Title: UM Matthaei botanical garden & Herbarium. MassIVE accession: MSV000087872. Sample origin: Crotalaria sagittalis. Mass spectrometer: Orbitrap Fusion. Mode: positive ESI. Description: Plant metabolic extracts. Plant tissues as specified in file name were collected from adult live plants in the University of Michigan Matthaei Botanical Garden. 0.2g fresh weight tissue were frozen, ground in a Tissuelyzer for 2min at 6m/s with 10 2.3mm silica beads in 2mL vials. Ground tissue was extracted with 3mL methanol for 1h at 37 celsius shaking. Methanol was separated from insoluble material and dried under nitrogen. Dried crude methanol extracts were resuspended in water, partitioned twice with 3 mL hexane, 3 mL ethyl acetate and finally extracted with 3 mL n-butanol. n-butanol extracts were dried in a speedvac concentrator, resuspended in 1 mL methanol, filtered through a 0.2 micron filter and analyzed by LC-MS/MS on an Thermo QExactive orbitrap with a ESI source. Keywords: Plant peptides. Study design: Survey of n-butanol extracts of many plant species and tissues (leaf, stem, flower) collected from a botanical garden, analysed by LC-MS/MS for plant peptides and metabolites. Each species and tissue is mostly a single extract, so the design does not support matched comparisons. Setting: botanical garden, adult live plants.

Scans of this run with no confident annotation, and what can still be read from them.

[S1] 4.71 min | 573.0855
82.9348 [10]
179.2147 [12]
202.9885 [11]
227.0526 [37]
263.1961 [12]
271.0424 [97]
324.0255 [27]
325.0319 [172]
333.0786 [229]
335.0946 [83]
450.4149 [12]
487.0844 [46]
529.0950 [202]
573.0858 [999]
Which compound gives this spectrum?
[M+Na]+ of C24H22O15; a weak lead is Quercetin 3-O-malonylglucoside, O=C(O)CC(=O)OCC1OC(Oc2c(-c3ccc(O)c(O)c3)oc3cc(O)cc(O)c3c2=O)C(O)C(O)C1O or something close to it.
Chance of each structure for C24H22O15 [M+Na]+: Quercetin 3-O-malonylglucoside, O=C(O)CC(=O)OCC1OC(Oc2c(-c3ccc(O)c(O)c3)oc3cc(O)cc(O)c3c2=O)C(O)C(O)C1O: 0.52 | O=C(O)CC(=O)OC1C(O)C(CO)OC(Oc2c(-c3ccc(O)c(O)c3)oc3cc(O)cc(O)c3c2=O)C1O: 0.07 | O=C(O)CC(=O)OC1C(Oc2c(-c3ccc(O)c(O)c3)oc3cc(O)cc(O)c3c2=O)OC(CO)C(O)C1O: 0.05 | not listed: 0.36
Peak assignments: 573.0858 C24H22NaO15+ (precursor) | 529.0950 C23H22NaO13+ loss of CO2 | 487.0844 C21H20NaO12+ loss of C3H2O3 | 325.0319 C15H10NaO7+ | 271.0424 C9H12NaO8+ | 227.0526 C8H12NaO6+

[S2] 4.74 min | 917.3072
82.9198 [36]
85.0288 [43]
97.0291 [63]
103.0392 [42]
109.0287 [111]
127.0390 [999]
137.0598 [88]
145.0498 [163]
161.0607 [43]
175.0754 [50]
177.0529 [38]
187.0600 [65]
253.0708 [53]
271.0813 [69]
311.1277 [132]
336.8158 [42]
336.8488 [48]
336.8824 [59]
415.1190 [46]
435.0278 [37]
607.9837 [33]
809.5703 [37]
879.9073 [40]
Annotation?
By mass alone: 127.0390 C6H7O3+, 109.0287 C6H5O2+, 97.0291 C5H5O2+. No confident formula. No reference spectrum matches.

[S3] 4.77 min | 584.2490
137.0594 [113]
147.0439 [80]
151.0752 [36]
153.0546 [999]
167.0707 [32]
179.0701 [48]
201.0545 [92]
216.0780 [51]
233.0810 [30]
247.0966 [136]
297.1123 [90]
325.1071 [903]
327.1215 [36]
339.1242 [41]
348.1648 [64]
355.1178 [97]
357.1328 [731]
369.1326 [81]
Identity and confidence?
Tentative formulas, best first: C31H38NO10+, score 0.65. If C31H38NO10+: main product ions: 369.1326 C21H21O6+, 357.1328 C20H21O6+, 355.1178 C20H19O6+, 348.1648 C15H26NO8+, 339.1242 C20H19O5+, 325.1071 C19H17O5+, 297.1123 C18H17O4+, 247.0966 C14H15O4+, 201.0545 C12H9O3+, 179.0701 C10H11O3+, 153.0546 C8H9O3+, 147.0439 C9H7O2+, 137.0594 C8H9O2+. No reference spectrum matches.

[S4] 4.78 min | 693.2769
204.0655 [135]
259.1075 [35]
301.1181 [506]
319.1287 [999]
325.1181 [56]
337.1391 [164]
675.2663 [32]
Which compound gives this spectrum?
Ion C35H41N4O11+, likely [M+H]+ of C35H40N4O11; structure open. Class: Tetrapyrroles and derivatives.
Chance of each structure for C35H40N4O11 [M+H]+: COC(=O)C1C(=O)c2c([nH]c(Cc3[nH]c(C=O)c(C)c3CCO)c2C)C1c1[nH]c(C=C2NC(=O)C(C(O)CO)=C2CO)c(C)c1CCC(=O)O (in silico): 0.11 | not listed: 0.89
Peak assignments: 337.1391 C16H21N2O6+ | 325.1181 C18H17N2O4+ | 319.1287 C16H19N2O5+ | 301.1181 C16H17N2O4+ | 204.0655 C11H10NO3+

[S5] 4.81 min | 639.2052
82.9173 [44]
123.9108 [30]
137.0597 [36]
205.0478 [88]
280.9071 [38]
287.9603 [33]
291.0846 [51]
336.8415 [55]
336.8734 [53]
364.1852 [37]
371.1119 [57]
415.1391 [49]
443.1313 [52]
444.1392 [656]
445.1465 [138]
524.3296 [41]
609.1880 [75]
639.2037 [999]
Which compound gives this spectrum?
Tentative composition C31H36NaO13+.
Peak assignments: 639.2037 C31H36NaO13+ (precursor) | 445.1465 C21H26NaO9+ loss of C10H10O4 | 444.1392 C21H25NaO9+• | 443.1313 C21H24NaO9+ loss of C10H12O4 | 415.1391 C22H23O8+ | 291.0846 C13H16NaO6+ | 205.0478 C9H10NaO4+ | 137.0597 C8H9O2+

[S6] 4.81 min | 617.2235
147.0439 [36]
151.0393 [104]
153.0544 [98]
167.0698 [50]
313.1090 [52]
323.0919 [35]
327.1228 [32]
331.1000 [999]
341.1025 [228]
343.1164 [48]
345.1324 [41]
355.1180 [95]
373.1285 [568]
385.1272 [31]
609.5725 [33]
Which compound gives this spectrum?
Tentative composition C31H37O13+. This ion alone may not settle the call.

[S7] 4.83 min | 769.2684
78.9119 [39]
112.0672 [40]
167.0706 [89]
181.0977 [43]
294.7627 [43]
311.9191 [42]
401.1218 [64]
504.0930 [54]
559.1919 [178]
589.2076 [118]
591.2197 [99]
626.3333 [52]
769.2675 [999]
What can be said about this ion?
Ion C37H46NaO16+, likely [M+Na]+ of C37H46O16; structure open. A better scan would help confirm this.
Chance of each structure for C37H46O16 [M+Na]+: COc1cc(C2OCC3C(c4cc(OC)c(OC(CO)C(O)c5ccc(OC6OC(CO)C(O)C(O)C6O)c(OC)c5)c(OC)c4)OCC23)ccc1O (in silico): 0.13 | COc1cc(C2OC(c3cc(OC)c(OC(CO)C(O)c4ccc(OC5OC(CO)C(O)C(O)C5O)c(OC)c4)c(OC)c3)C3COCC23)ccc1O: 0.04 | not listed: 0.83
Peak assignments: 769.2675 C37H46NaO16+ (precursor) | 591.2197 C31H36NaO10+ loss of C6H10O6 | 589.2076 C31H34NaO10+ loss of C6H12O6 | 559.1919 C30H32NaO9+ | 167.0706 C9H11O3+

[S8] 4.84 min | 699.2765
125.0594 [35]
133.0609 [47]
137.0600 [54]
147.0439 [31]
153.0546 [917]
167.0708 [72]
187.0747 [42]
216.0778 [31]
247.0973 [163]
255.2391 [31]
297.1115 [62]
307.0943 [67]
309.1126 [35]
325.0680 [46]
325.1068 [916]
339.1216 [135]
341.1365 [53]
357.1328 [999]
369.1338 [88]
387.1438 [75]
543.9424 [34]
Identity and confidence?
Tentative formulas, best first: C35H43N2O13+, score 0.08. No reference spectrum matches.

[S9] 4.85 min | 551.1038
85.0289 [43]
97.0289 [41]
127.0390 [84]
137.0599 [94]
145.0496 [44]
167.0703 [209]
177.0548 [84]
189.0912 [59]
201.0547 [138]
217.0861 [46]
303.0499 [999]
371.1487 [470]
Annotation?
[M+H]+ of C24H22O15; a weak lead is Quercetin 3-O-malonylglucoside, O=C(O)CC(=O)OCC1OC(Oc2c(-c3ccc(O)c(O)c3)oc3cc(O)cc(O)c3c2=O)C(O)C(O)C1O or something close to it. Class: Flavonoids.
Chance of each structure for C24H22O15 [M+H]+: Quercetin 3-O-malonylglucoside, O=C(O)CC(=O)OCC1OC(Oc2c(-c3ccc(O)c(O)c3)oc3cc(O)cc(O)c3c2=O)C(O)C(O)C1O: 0.32 | not listed: 0.68
Peak assignments: 303.0499 C15H11O7+ | 217.0861 C13H13O3+ | 201.0547 C12H9O3+ | 189.0912 C12H13O2+ | 177.0548 C10H9O3+ | 167.0703 C9H11O3+ | 145.0496 C6H9O4+ | 137.0599 C8H9O2+ | 127.0390 C6H7O3+ | 97.0289 C5H5O2+ | 85.0289 C4H5O2+

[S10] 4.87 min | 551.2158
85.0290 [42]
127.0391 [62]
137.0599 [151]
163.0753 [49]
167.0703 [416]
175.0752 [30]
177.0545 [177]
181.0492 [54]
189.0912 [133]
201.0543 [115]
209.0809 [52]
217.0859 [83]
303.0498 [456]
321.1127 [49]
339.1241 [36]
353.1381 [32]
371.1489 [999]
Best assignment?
Tentative composition C27H35O12+.
Peak assignments: 371.1489 C21H23O6+ loss of C6H12O6 | 303.0498 C15H11O7+ | 217.0859 C13H13O3+ | 209.0809 C11H13O4+ | 201.0543 C12H9O3+ | 189.0912 C12H13O2+ | 181.0492 C9H9O4+ | 177.0545 C10H9O3+ | 167.0703 C9H11O3+ | 163.0753 C10H11O2+ | 137.0599 C8H9O2+ | 127.0391 C6H7O3+ | 85.0290 C4H5O2+

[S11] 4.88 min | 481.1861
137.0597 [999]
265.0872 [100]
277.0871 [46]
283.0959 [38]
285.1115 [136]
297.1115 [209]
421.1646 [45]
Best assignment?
Tentative composition C27H29O8+.
Peak assignments: 421.1646 C25H25O6+ loss of C2H4O2 | 297.1115 C18H17O4+ loss of C9H12O4 | 285.1115 C17H17O4+ loss of C10H12O4 | 277.0871 C18H13O3+ | 265.0872 C17H13O3+ | 137.0597 C8H9O2+

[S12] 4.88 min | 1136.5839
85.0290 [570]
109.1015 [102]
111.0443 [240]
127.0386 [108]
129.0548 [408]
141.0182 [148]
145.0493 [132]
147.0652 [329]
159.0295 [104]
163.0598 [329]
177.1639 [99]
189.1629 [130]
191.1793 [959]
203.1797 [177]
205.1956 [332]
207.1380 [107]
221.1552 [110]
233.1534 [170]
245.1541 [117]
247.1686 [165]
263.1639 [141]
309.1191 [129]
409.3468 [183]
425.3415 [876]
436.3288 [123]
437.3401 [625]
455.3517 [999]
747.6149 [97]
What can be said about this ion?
[M+NH4]+ of C54H86O24; a weak lead is Lablaboside B, CC1OC(OC2C(OC3C(OC4CCC5(C)C(CCC6(C)C5CC=C5C7CC(C)(C)CCC7(C(=O)OC7OC(CO)C(O)C(O)C7O)CCC56C)C4(C)CO)OC(C(=O)O)C(O)C3O)OC(CO)C(O)C2O)C(O)C(O)C1O or something close to it. Class: Prenol lipids.
Peak assignments: 747.6149 C46H83O7+ | 455.3517 C30H47O3+ | 437.3401 C30H45O2+ | 436.3288 C22H46NO7+ | 425.3415 C29H45O2+ | 409.3468 C29H45O+ | 309.1191 C12H21O9+ | 263.1639 C16H23O3+ | 247.1686 C16H23O2+ | 245.1541 C16H21O2+ | 233.1534 C15H21O2+ | 207.1380 C13H19O2+ | 205.1956 C15H25+ | 203.1797 C15H23+ | 191.1793 C14H23+ | 177.1639 C13H21+ | 163.0598 C6H11O5+ | 159.0295 C6H7O5+ | 147.0652 C6H11O4+ | 145.0493 C6H9O4+ | 141.0182 C6H5O4+ | 129.0548 C6H9O3+ | 127.0386 C6H7O3+ | 111.0443 C6H7O2+ | 109.1015 C8H13+ | 85.0290 C4H5O2+

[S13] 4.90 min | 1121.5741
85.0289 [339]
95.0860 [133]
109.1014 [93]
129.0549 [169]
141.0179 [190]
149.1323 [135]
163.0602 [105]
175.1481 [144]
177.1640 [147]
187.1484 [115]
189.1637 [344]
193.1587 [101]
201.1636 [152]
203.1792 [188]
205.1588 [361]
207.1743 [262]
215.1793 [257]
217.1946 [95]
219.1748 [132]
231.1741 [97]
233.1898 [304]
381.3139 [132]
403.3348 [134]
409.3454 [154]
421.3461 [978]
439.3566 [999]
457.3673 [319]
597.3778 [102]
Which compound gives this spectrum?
[M+H]+ of C54H88O24; a weak lead is CC1OC(OC2C(OC3C(OC4CCC5(C)C(CCC6(C)C5CC=C5C7CC(C)(C)C(O)C(OC8OC(CO)C(O)C(O)C8O)C7(C)CCC56C)C4(C)CO)OC(C(=O)O)C(O)C3O)OC(CO)C(O)C2O)C(O)C(O)C1O or something close to it. Class: Prenol lipids.
Peak assignments: 457.3673 C30H49O3+ | 439.3566 C30H47O2+ | 421.3461 C30H45O+ | 409.3454 C29H45O+ | 403.3348 C30H43+ | 381.3139 C27H41O+ | 233.1898 C16H25O+ | 231.1741 C16H23O+ | 219.1748 C15H23O+ | 217.1946 C16H25+ | 215.1793 C16H23+ | 207.1743 C14H23O+ | 205.1588 C14H21O+ | 203.1792 C15H23+ | 201.1636 C15H21+ | 193.1587 C13H21O+ | 189.1637 C14H21+ | 187.1484 C14H19+ | 177.1640 C13H21+ | 175.1481 C13H19+ | 163.0602 C6H11O5+ | 141.0179 C6H5O4+ | 129.0549 C6H9O3+ | 109.1014 C8H13+ | 95.0860 C7H11+ | 85.0289 C4H5O2+

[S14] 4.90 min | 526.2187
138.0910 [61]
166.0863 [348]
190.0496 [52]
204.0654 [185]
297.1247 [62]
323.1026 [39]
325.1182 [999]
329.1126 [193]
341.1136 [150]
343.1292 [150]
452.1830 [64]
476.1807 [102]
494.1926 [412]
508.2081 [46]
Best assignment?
Ion C27H32N3O8+, likely [M+H]+ of C27H31N3O8; structure open. Class: Tetrapyrroles and derivatives.
Peak assignments: 508.2081 C27H30N3O7+ loss of H2O | 494.1926 C26H28N3O7+ loss of CH4O | 476.1807 C26H26N3O6+ loss of CH6O2 | 452.1830 C24H26N3O6+ loss of C3H6O2 | 343.1292 C18H19N2O5+ loss of C9H13NO3 | 341.1136 C18H17N2O5+ loss of C9H15NO3 | 329.1126 C17H17N2O5+ loss of C10H15NO3 | 325.1182 C18H17N2O4+ | 297.1247 C17H17N2O3+ | 204.0654 C11H10NO3+ | 190.0496 C10H8NO3+ | 166.0863 C9H12NO2+ | 138.0910 C8H12NO+

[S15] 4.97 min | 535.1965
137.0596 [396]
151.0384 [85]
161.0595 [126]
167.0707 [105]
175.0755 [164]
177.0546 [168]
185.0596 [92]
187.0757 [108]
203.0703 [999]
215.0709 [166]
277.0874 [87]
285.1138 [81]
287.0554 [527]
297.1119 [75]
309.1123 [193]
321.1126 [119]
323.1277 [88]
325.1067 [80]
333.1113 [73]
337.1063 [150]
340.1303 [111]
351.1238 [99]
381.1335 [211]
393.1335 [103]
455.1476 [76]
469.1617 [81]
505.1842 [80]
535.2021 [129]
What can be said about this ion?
Ion C30H31O9+, likely [M+H]+ of C30H30O9; structure open.
Chance of each structure for C30H30O9 [M+H]+: COc1cc(C2Oc3c(OC)cc(C4Oc5c(OC)cc(C=CC=O)cc5C4CO)cc3C2CO)ccc1O: 0.32 | not listed: 0.68
Peak assignments: 535.2021 C30H31O9+ (precursor) | 505.1842 C29H29O8+ loss of CH2O | 455.1476 C28H23O6+ loss of C2H8O3 | 393.1335 C23H21O6+ loss of C7H10O3 | 381.1335 C22H21O6+ loss of C8H10O3 | 351.1238 C21H19O5+ loss of C9H12O4 | 340.1303 C20H20O5+• | 337.1063 C20H17O5+ loss of C10H14O4 | 333.1113 C21H17O4+ | 325.1067 C19H17O5+ | 323.1277 C20H19O4+ | 321.1126 C20H17O4+ | 309.1123 C19H17O4+ | 297.1119 C18H17O4+ | 287.0554 C15H11O6+ | 285.1138 C17H17O4+ | 277.0874 C18H13O3+ | 215.0709 C13H11O3+ | 203.0703 C12H11O3+ | 187.0757 C12H11O2+ | 185.0596 C12H9O2+ | 177.0546 C10H9O3+ | 175.0755 C11H11O2+ | 167.0707 C9H11O3+ | 161.0595 C10H9O2+ | 151.0384 C8H7O3+ | 137.0596 C8H9O2+
